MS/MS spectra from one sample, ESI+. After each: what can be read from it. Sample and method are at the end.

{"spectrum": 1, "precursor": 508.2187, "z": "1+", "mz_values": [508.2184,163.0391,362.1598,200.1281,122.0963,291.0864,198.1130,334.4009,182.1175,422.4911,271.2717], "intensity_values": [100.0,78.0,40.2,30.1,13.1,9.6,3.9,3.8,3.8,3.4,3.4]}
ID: Precursor loses C6H10O4 to 362.1598. Ranked ion formulas (unconfirmed): C25H34NO10+ 0.71. Assuming C25H34NO10+: fragment formulas: 362.1598 C19H24NO6+, 291.0864 C15H15O6+, 200.1281 C10H18NO3+, 198.1130 C10H16NO3+, 182.1175 C10H16NO2+, 163.0391 C9H7O3+. Elutes at 235 s.

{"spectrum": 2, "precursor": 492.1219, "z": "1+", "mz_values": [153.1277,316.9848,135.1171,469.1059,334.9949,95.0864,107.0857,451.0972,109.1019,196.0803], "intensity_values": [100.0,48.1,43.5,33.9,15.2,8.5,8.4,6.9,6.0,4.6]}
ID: Small ions: 153.1277 C10H17O+, 135.1171 C10H15+, 109.1019 C8H13+, 107.0857 C8H11+, 95.0864 C7H11+. Elutes at 246 s.

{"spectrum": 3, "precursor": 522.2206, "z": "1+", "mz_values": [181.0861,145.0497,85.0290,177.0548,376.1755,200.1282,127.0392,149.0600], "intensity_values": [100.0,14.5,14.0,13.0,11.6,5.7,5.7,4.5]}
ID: Assigned ions: 376.1755 C20H26NO6+, 200.1282 C10H18NO3+, 181.0861 C10H13O3+, 177.0548 C10H9O3+, 145.0497 C6H9O4+, 85.0290 C4H5O2+. [M+NH4]+ of C22H32O13; a weak lead is C=CCc1cc(OC)c(OC2OC(CO)C(O)C(O)C2O)c(OC2OC(CO)C(O)C(O)C2O)c1 or something close to it. Likely class: Organooxygen compounds. Elutes at 250 s.

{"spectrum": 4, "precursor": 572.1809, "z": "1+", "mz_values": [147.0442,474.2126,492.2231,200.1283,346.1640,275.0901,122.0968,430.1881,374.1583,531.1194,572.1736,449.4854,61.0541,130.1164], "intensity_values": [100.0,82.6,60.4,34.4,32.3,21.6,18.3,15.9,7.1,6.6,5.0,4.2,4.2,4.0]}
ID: Precursor loses SO3 to 492.2231. Small ions: 122.0968 C8H12N+. Ranked ion formulas (unconfirmed): C25H36NO10P2+ 0.09. Elutes at 261 s.

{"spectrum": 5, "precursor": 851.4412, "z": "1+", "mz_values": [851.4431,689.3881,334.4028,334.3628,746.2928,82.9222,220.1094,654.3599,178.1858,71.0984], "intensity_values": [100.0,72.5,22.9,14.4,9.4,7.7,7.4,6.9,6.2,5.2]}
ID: Precursor loses C6H10O5 to 689.3881. Tentative composition C42H68NaO16+. Elutes at 266 s.

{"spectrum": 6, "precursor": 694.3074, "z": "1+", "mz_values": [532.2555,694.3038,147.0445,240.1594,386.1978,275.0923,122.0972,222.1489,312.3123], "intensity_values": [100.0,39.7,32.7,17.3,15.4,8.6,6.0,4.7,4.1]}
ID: Precursor loses C6H10O5 to 532.2555. Tentative composition C34H48NO14+. Elutes at 279 s.

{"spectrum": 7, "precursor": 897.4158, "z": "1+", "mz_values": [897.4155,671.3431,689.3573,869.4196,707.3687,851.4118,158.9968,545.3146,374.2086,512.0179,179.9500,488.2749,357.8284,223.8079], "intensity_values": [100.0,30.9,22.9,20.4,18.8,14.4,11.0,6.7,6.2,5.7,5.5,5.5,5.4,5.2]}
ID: Precursor loses CO to 869.4196, CH2O2 to 851.4118. Elutes at 310 s.

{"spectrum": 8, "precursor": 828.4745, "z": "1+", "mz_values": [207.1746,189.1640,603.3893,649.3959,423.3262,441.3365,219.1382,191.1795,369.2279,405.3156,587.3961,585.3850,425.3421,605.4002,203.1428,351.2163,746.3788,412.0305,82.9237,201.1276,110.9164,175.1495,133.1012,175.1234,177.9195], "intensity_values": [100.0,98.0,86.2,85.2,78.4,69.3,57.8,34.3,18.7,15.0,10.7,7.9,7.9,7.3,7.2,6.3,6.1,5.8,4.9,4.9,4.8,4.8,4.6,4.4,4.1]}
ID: [M+NH4]+ of C42H66O15; a weak lead is Dianoside A, CC1(C)CCC2(C(=O)OC3OC(CO)C(O)C(O)C3O)CCC3(C)C(=CCC4C5(C)CCC(OC6OC(CO)C(O)C(O)C6O)C(C)(C(=O)O)C5CCC43C)C2C1 or something close to it. Elutes at 310 s.
Possible structures for C42H66O15 [M+NH4]+ (probability): 21% Dianoside A, CC1(C)CCC2(C(=O)OC3OC(CO)C(O)C(O)C3O)CCC3(C)C(=CCC4C5(C)CCC(OC6OC(CO)C(O)C(O)C6O)C(C)(C(=O)O)C5CCC43C)C2C1; 8% CC1CCC2(C(=O)OC3OC(CO)C(O)C(O)C3O)CCC3(C(=O)O)C(=CCC4C5(C)CCC(OC6OC(CO)C(O)C(O)C6O)C(C)(C)C5CCC43C)C2C1C; 4% CC1(C)CCC2(C(=O)O)CCC3(C(=O)OC4OC(CO)C(O)C(O)C4O)C(=CCC4C5(C)CCC(OC6OC(CO)C(O)C(O)C6O)C(C)(C)C5CCC43C)C2C1; 67% other

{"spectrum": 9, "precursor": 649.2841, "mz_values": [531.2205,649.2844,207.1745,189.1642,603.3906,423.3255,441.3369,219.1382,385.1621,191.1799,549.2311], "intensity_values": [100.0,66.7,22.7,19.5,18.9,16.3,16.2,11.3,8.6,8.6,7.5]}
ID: Likely formula C31H46O13 ([M+Na]+, ion C31H46NaO13+). A better scan would help confirm this. Elutes at 313 s.

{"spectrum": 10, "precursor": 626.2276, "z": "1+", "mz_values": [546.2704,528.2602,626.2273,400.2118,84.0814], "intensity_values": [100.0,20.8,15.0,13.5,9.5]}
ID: Precursor loses SO3 to 546.2704. Small ions: 84.0814 C5H10N+. Ranked ion formulas (unconfirmed): C29H42NO10P2+ 0.10. Elutes at 314 s.

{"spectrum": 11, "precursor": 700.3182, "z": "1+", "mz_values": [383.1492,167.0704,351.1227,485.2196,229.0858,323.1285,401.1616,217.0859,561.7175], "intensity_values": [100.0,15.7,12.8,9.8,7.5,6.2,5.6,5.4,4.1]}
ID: Ranked ion formulas (unconfirmed): C33H50NO15+ 0.63. The first would be C33H46O15 as [M+NH4]+. Elutes at 317 s.

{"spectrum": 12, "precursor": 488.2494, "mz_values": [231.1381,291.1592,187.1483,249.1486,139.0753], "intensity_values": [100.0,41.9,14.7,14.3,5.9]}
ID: Likely formula C23H34O10 ([M+NH4]+, ion C23H38NO10+). Elutes at 337 s.

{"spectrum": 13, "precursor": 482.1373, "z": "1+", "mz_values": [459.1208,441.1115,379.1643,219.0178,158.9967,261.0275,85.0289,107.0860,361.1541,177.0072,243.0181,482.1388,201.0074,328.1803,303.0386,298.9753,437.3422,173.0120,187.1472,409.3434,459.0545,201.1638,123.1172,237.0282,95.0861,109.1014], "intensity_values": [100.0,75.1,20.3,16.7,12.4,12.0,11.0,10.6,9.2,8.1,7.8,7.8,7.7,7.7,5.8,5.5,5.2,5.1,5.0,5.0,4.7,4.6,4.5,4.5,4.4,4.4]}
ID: Small ions: 107.0860 C8H11+, 85.0289 C4H5O2+. Elutes at 346 s.

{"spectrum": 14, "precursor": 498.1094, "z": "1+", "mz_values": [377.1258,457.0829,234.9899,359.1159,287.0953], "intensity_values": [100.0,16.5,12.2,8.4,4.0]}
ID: Ranked ion formulas (unconfirmed): C25H19F3N3O3S+ 0.47. Elutes at 348 s.

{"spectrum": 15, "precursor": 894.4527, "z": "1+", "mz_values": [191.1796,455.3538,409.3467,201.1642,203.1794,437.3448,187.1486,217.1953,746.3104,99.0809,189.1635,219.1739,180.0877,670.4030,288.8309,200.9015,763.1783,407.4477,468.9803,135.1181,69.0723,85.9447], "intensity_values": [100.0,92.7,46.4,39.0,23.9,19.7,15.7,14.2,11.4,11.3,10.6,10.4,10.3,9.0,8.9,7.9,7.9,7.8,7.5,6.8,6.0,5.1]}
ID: Fragments: 409.3467 C29H45O+, 201.1642 C15H21+, 191.1796 C14H23+. Likely formula C42H68O17S ([M+NH4]+, ion C42H72NO17S+). Likely class: Prenol lipids. Elutes at 349 s.
Possible structures for C42H68O17S [M+NH4]+ (probability): 15% CC1(C)CCC2(C(=O)OC3OC(COC4OC(CO)C(O)C(O)C4O)C(O)C(O)C3O)CCC3(C)C(=CCC4C5(C)CCC(O)C(C)(COS(=O)(=O)O)C5CCC43C)C2C1; 10% CC1CCC2(C(=O)OC3OC(COC4OC(CO)C(O)C(O)C4O)C(O)C(O)C3O)CCC3(C)C(=CCC4C5(C)CCC(O)C(C)(COS(=O)(=O)O)C5CCC43C)C2C1C; 4% CC1(C)CCC2(C(=O)OC3OC(COC4OC(CO)C(O)C(O)C4O)C(O)C(O)C3O)CCC3(C)C(=CCC4C5(C)CCC(OS(=O)(=O)O)C(C)(CO)C5CCC43C)C2C1; 3% CC1(C)CCC2(C(=O)OC3OC(CO)C(O)C(O)C3O)C(O)CC3(C)C(=CCC4C5(C)CCC(OC6OC(CO)C(O)C(OS(=O)(=O)O)C6O)C(C)(C)C5CCC43C)C2C1 (in silico); 68% other

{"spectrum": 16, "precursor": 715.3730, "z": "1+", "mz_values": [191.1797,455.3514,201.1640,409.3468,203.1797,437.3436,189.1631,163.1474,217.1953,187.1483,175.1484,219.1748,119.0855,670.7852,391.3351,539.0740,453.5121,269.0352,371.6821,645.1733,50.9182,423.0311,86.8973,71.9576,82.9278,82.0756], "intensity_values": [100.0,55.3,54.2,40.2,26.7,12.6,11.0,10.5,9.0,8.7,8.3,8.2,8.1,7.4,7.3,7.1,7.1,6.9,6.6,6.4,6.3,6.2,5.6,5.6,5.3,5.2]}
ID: Fragment formulas: 455.3514 C30H47O3+, 201.1640 C15H21+, 191.1797 C14H23+. [M+H]+ of C36H58O12S; a weak lead is CC1(C)CCC2(C(=O)OC3OC(CO)C(O)C(O)C3O)CCC3(CO)C(=CCC4C5(C)CCC(OS(=O)(=O)O)C(C)(C)C5CCC43C)C2C1 or something close to it. Likely class: Prenol lipids. Elutes at 350 s.

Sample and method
Organism: Petasites hybridus
Instrument: Orbitrap Fusion
Run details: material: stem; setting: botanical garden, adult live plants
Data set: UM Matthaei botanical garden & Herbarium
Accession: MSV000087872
